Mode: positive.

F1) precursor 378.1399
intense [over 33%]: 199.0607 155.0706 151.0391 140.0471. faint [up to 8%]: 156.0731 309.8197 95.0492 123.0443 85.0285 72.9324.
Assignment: Assigned ions: 199.0607 C9H11O5+, 155.0706 C8H11O3+, 151.0391 C8H7O3+, 95.0492 C6H7O+. Likely Glucosyringic acid, COc1cc(C(=O)O)cc(OC)c1OC1OC(CO)C(O)C(O)C1O or a close isomer (C15H20O10, [M+NH4]+). Likely class: Tannins. Eluted at 58 s.
Chance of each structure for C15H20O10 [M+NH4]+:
- Glucosyringic acid, COc1cc(C(=O)O)cc(OC)c1OC1OC(CO)C(O)C(O)C1O 0.06
- Benzoic acid + 1O, 2MeO, O-Hex, COc1cc(C(=O)OC2OC(CO)C(O)C(O)C2O)cc(OC)c1O 0.06
- something else 0.88

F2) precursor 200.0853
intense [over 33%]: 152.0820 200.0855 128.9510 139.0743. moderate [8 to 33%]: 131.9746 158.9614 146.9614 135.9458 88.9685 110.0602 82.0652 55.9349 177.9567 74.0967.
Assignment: Main product ions: 152.0820 C7H10N3O+, 110.0602 C6H8NO+, 82.0652 C5H8N+. C8H14N3OS+; most likely C8H13N3OS as [M+H]+. No structure assigned. Eluted at 65 s.

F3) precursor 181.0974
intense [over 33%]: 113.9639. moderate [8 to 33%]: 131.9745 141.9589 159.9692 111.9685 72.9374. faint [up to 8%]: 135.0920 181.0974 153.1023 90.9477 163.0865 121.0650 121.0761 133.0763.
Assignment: Best ion formula, uncertain: C9H13N2O2+. The call may need more than this one scan. Much of the strong signal is not assigned to this ion. Eluted at 67 s.

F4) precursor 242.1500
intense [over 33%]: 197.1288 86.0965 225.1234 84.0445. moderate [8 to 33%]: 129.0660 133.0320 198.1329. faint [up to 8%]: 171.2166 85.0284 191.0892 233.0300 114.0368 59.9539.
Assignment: Assigned ions: 197.1288 C10H17N2O2+, 86.0965 C5H12N+. [M+H]+ of C11H19N3O3; a weak lead is CC(C)CC1NC(=O)C(CCC(N)=O)NC1=O or something close to it. Likely class: Carboxylic acids and derivatives. Eluted at 68 s.
Chance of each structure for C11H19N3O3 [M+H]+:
- CC(C)CC1NC(=O)C(CCC(N)=O)NC1=O 0.62
- 3-(5-butan-2-yl-3,6-dioxopiperazin-2-yl)propanamide, CCC(C)C1NC(=O)C(CCC(N)=O)NC1=O (in silico) 0.03
- something else 0.35

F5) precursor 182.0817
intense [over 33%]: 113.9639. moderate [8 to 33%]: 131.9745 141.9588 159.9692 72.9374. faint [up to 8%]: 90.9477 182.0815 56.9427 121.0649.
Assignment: Composition C9H12NO3+; not identified further. Much of the strong signal is not assigned to this ion. Eluted at 71 s.

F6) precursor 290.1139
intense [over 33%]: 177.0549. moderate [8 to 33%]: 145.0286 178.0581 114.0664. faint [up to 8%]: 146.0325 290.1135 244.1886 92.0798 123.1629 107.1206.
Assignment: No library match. Tentative formulas, best first: C14H16N3O4+, score 0.78. Top candidate: [M+H]+ of C14H15N3O4. Assuming C14H16N3O4+: main product ions: 177.0549 C10H9O3+, 145.0286 C9H5O2+, 114.0664 C4H8N3O+. Eluted at 78 s.

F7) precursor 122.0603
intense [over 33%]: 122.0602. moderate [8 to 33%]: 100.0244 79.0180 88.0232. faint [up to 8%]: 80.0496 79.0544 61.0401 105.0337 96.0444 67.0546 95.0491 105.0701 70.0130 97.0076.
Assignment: Main product ions: 105.0337 C7H5O+, 96.0444 C5H6NO+, 80.0496 C5H6N+, 79.0544 C6H7+, 79.0180 C5H3O+, 67.0546 C5H7+. C7H8NO+; most likely C7H7NO as [M+H]+. No structure assigned. Eluted at 79 s.

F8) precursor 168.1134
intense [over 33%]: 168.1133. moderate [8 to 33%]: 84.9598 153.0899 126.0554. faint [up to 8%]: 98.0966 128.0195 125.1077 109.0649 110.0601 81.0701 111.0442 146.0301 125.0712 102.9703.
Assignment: Best ion formula, uncertain: C8H14N3O+. The call may need more than this one scan. Eluted at 85 s.

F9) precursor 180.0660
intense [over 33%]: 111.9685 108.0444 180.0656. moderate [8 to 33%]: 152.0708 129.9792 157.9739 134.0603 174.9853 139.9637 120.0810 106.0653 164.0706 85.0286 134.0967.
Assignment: Peaks explained: 152.0708 C8H10NO2+, 134.0603 C8H8NO+, 108.0444 C6H6NO+. Composition C9H10NO3+; not identified further. Eluted at 86 s.

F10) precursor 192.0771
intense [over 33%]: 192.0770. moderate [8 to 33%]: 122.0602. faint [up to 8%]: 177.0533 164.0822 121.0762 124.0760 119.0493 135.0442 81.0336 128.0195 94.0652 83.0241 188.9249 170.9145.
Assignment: Assigned ions: 164.0822 C8H10N3O+, 122.0602 C7H8NO+. Best ion formula, uncertain: C9H10N3O2+. Eluted at 87 s.

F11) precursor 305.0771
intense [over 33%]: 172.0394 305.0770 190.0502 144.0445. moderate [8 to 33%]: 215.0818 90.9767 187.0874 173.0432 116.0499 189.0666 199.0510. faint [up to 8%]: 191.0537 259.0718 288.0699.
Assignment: [M+H]+ of C14H12N2O6; a weak lead is 2-(2-oxo-1,2-dihydroquinoline-4-carboxamido)succinic acid, O=C(O)CC(NC(=O)c1cc(O)nc2ccccc12)C(=O)O or something close to it. Likely class: Carboxylic acids and derivatives. Eluted at 105 s.
Chance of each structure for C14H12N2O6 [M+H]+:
- 2-(2-oxo-1,2-dihydroquinoline-4-carboxamido)succinic acid, O=C(O)CC(NC(=O)c1cc(O)nc2ccccc12)C(=O)O 0.30
- something else 0.70

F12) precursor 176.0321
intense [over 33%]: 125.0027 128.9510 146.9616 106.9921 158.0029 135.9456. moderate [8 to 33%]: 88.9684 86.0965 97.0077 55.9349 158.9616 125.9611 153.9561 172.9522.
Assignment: Reads as inorganic or metal-containing ion. Eluted at 110 s.

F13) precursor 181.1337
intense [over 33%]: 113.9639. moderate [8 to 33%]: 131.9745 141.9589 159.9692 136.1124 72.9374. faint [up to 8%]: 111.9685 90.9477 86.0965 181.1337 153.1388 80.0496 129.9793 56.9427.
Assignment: Best ion formula, uncertain: C10H17N2O+. The call may need more than this one scan. Much of the strong signal is not assigned to this ion. Eluted at 111 s.

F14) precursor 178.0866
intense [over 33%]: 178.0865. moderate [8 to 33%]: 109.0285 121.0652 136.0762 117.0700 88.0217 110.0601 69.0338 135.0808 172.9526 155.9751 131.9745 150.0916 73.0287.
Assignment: Assigned ions: 136.0762 C8H10NO+, 121.0652 C8H9O+, 109.0285 C6H5O2+. Best ion formula, uncertain: C10H12NO2+. Eluted at 121 s.

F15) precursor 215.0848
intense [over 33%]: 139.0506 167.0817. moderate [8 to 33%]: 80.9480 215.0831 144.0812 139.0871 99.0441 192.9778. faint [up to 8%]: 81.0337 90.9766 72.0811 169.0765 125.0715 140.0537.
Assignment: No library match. Tentative formulas, best first: C9H15N2O2S+, score 0.76. Top candidate: [M+H]+ of C9H14N2O2S. Assuming C9H15N2O2S+: main product ions: 167.0817 C8H11N2O2+, 139.0871 C7H11N2O+, 139.0506 C6H7N2O2+, 99.0441 C5H7O2+. Losses from the precursor: CH4S to 167.0817. Eluted at 124 s.

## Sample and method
Sample origin: Mus musculus
Acquired on: Q Exactive
Sample: a blank or control run
This injection: material: feces
Data set: Mono-Colonized GF Reporter Mice
